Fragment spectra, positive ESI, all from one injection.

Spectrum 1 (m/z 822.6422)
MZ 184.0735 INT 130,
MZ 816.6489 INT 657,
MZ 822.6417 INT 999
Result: The ion is C46H89NNaO9+. This ion alone may not settle the call. RT = 463 s

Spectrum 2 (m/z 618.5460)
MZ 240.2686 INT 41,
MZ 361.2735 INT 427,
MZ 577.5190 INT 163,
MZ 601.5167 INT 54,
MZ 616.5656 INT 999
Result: Likely inorganic or metal-containing ion. RT = 478 s

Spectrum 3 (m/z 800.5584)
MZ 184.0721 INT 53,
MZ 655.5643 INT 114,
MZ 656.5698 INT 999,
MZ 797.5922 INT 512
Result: Tentative composition C45H80NNaO7P+. This ion alone may not settle the call. RT = 440 s

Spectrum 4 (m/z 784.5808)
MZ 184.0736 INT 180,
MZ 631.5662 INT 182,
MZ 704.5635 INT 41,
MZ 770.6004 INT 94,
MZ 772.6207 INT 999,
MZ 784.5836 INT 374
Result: Tentative composition C42H84NNaO8P+. Much of the strong signal is not assigned to this ion. RT = 451 s

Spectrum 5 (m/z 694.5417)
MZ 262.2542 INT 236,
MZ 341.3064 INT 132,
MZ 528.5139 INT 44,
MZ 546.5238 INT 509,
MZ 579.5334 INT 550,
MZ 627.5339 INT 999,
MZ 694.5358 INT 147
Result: Tentative composition C37H77NO8P+. RT = 416 s

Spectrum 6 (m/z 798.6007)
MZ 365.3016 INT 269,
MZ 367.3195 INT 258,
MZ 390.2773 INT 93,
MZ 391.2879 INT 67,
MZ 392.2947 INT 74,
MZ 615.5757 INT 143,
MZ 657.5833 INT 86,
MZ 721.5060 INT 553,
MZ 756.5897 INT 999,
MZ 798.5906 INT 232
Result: Tentative composition C45H85NO8P+. RT = 463 s.
Assigned peaks: m/z 367.3195 C23H43O3+ | m/z 615.5757 C44H73N+• | m/z 657.5833 C43H77O4+ (C2H8NO4P lost) | m/z 756.5897 C43H83NO7P+ (C2H2O lost)

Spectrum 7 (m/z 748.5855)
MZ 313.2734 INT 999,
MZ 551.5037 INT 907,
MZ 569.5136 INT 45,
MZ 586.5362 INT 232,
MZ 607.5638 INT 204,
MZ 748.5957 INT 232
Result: Mass differences fit C6H10O5 to 586.5362. Formula candidates: C48H78NO5+ 0.19. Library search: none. RT = 468 s

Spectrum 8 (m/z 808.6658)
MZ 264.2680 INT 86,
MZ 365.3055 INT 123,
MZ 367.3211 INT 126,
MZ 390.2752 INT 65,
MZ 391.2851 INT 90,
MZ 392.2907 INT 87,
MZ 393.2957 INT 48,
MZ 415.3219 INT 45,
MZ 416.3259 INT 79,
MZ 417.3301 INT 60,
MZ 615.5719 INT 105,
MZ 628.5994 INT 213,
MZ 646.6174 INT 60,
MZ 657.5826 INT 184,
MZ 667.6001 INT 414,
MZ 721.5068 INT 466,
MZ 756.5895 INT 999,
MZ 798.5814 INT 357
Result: Tentative composition C48H90NO8+. RT = 463 s

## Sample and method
Sample origin: Mus musculus
Time: 1 year old
Material: retinal tissue
Genotype: Abca1/Abcg1 double knockout, cone specific
Data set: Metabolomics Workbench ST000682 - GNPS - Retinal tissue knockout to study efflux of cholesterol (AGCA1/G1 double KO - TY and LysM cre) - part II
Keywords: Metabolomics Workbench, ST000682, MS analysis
